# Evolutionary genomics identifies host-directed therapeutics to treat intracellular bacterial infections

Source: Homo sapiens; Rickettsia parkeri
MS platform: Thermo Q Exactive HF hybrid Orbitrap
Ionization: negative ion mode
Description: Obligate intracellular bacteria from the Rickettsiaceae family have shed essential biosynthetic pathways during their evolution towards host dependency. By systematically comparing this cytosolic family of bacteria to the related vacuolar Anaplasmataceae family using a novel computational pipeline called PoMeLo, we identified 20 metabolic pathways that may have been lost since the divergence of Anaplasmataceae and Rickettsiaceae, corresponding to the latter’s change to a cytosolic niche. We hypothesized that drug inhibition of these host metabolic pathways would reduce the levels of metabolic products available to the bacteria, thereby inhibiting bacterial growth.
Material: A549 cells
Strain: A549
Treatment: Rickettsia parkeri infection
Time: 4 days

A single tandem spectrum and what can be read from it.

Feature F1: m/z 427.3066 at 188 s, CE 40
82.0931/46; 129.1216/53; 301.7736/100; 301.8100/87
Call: Best ion formula, uncertain: C24H43O6-. Much of the strong signal is not assigned to this ion.
